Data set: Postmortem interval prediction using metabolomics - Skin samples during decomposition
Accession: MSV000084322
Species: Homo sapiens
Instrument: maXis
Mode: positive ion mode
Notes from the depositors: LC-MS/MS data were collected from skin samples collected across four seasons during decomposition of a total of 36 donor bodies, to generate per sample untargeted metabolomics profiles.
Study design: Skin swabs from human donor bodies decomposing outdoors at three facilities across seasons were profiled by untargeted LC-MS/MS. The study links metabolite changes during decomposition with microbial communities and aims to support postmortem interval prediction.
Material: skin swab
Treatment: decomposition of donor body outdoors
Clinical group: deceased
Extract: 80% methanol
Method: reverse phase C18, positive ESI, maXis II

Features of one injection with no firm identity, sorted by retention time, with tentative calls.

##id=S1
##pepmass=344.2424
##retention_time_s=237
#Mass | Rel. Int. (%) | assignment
344.243 | 100 | precursor
342.231 | 5 | 
326.235 | 4 | C18H32NO4+ loss of H2O
325.199 | 4 | 
293.205 | 5 | 
284.182 | 6 | 
228.157 | 3 | 
173.133 | 4 | C13H17+
172.133 | 32 | C9H18NO2+
171.101 | 4 | C9H15O3+
163.076 | 27 | C10H11O2+
158.154 | 4 | C9H20NO+
112.113 | 8 | C7H14N+
105.034 | 4 | C7H5O+
Interpretation: Ion formula probably C18H34NO5+. Confidence 0.57.

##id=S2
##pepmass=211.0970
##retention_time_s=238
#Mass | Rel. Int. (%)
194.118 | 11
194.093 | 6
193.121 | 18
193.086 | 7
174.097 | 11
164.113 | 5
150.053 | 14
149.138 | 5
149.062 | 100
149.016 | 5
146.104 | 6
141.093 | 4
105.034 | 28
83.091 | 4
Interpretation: Ion formula C11H15O4+; adduct and structure open. This scan alone may not settle the call. Much of the strong signal is not assigned to this ion.

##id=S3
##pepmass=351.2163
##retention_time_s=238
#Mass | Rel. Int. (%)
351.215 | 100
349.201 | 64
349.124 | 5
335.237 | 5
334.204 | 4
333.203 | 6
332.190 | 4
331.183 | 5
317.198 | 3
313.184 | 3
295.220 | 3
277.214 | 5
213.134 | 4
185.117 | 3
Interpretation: Ion formula probably C20H31O5+.

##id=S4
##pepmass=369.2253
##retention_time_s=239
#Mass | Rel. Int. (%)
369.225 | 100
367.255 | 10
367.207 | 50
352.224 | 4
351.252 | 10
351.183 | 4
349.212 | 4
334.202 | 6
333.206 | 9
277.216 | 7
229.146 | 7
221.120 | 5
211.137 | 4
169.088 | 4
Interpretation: Precursor loses 2 H2O to 333.206. No formula scored well. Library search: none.

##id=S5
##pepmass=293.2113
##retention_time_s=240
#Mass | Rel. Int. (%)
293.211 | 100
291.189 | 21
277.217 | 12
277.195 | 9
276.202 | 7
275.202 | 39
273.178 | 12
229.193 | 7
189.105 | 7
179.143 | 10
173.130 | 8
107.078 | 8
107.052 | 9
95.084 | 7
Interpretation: Ion formula probably C18H29O3+.

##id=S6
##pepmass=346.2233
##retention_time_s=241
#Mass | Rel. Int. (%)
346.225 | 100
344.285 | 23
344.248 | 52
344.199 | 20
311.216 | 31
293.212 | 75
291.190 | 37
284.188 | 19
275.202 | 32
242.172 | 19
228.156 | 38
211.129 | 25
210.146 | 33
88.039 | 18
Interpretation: Ion formula probably C17H32NO6+. This spectrum alone may not be enough to confirm it.

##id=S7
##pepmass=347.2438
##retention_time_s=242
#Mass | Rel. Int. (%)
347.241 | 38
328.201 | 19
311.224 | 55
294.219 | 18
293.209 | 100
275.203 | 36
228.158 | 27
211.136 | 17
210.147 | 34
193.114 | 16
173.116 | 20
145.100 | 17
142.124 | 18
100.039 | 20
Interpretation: Precursor loses 2 H2O to 311.224. Fragments with one fitting formula: 142.124 C8H16NO+. Tentative formulas, best first: C19H31N4O2+ (score 0.11, explains 83%). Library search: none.

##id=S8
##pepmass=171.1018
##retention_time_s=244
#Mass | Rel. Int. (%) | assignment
171.101 | 100 | precursor
153.091 | 4 | C9H13O2+ loss of H2O
135.080 | 5 | C9H11O+ loss of 2 H2O
125.099 | 11 | 
117.071 | 2 | C9H9+ loss of 3 H2O
117.062 | 2 | 
111.042 | 8 | 
108.091 | 2 | 
107.085 | 16 | C8H11+ loss of CH2O2 + H2O
107.062 | 2 | 
101.023 | 8 | C4H5O3+ loss of C5H10
99.046 | 23 | C5H7O2+ loss of C4H8O
97.105 | 5 | 
93.070 | 8 | C7H9+ loss of C2H6O3
Interpretation: Ion C9H15O3+, likely [M+H]+ of C9H14O3; structure open. This scan alone may not settle the call. Confidence 0.82.
Candidates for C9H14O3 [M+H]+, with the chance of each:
- 4-methoxy-2-propyl-2,3-dihydropyran-6-one, CCCC1CC(OC)=CC(=O)O1: 0.10
- not listed: 0.90

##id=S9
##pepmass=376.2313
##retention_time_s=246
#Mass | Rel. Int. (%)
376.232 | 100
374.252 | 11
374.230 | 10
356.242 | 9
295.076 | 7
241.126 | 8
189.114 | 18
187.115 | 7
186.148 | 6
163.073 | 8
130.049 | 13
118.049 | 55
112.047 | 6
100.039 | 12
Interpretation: Fragments with one fitting formula: 118.049 C4H8NO3+. No formula scored well. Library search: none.

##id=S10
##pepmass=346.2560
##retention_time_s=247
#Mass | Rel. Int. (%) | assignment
328.211 | 15 | 
311.218 | 26 | 
295.225 | 18 | 
293.211 | 52 | C18H29O3+ loss of 2 H2O + NH3
213.146 | 17 | C12H21O3+
211.134 | 20 | 
195.139 | 16 | 
189.115 | 23 | 
173.120 | 26 | 
156.138 | 100 | C9H18NO+
139.109 | 13 | 
114.101 | 15 | 
113.096 | 85 | C7H13O+
95.086 | 14 | C7H11+
Interpretation: Ion C18H36NO5+, likely [M+H]+ of C18H35NO5; structure open. This scan alone may not settle the call. Confidence 0.77.

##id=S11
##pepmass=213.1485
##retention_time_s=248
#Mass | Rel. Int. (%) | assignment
213.148 | 25 | precursor
196.140 | 10 | 
195.137 | 100 | C12H19O2+ loss of H2O
177.128 | 27 | C12H17O+ loss of 2 H2O
167.141 | 13 | 
159.111 | 10 | 
149.131 | 25 | 
133.102 | 11 | C10H13+ loss of C2H8O3
121.105 | 8 | 
107.084 | 8 | 
97.068 | 7 | 
95.086 | 11 | C7H11+
93.069 | 17 | C7H9+
91.055 | 15 | C7H7+
Interpretation: Ion C12H21O3+, likely [M+H]+ of C12H20O3; structure open. Confidence 0.80.
Candidates, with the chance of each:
- Dodecanedioic acid, O=C(O)CCCCCCCCCCC(=O)O as [M+H-H2O]+: 0.17
- oxacyclotridecane-2,9-dione, O=C1CCCCCCC(=O)OCCCC1 as [M+H]+: 0.05
- not listed: 0.78

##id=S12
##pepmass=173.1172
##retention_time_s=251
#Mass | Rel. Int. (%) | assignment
173.117 | 100 | precursor
156.105 | 5 | 
156.082 | 3 | 
155.106 | 28 | C9H15O2+ loss of H2O
155.073 | 3 | 
137.052 | 2 | 
130.111 | 3 | 
110.108 | 3 | 
109.102 | 31 | C8H13+ loss of CH2O2 + H2O
102.091 | 3 | 
98.063 | 3 | 
95.083 | 3 | 
93.071 | 3 | C7H9+ loss of C2H8O3
91.057 | 3 | 
Interpretation: Ion C9H17O3+, likely [M+H]+ of C9H16O3; structure open. This scan alone may not settle the call. Confidence 0.87.
Candidates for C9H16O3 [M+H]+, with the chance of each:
- Hexacyclonate, O=C(O)CC1(CO)CCCCC1: 0.23
- 2-(1-hydroxy-2,2-dimethylcyclopentyl)acetic acid, CC1(C)CCCC1(O)CC(=O)O: 0.06
- not listed: 0.71

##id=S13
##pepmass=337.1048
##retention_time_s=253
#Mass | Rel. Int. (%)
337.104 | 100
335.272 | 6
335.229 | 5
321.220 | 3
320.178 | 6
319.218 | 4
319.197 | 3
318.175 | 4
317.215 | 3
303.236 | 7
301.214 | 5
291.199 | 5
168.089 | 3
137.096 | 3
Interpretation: Ion formula C18H18NaO5+; adduct and structure open. This ion alone may not settle the call.

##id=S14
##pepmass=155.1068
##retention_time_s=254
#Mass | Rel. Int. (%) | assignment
155.108 | 25 | precursor
120.088 | 6 | 
119.083 | 11 | 
110.112 | 16 | 
110.099 | 10 | 
109.100 | 100 | C8H13+ loss of CH2O2
108.091 | 9 | 
93.067 | 10 | 
83.084 | 14 | C6H11+ loss of C3H4O2
Interpretation: Ion C9H15O2+, likely [M+H]+ of C9H14O2; structure open. Confidence 0.88.

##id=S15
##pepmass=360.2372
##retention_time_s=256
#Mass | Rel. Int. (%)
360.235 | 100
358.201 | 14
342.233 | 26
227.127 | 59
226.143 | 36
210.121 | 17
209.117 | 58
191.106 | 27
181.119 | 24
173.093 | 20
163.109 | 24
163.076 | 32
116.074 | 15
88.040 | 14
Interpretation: Fragments with one fitting formula: 88.040 C3H6NO2+. No formula scored well. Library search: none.
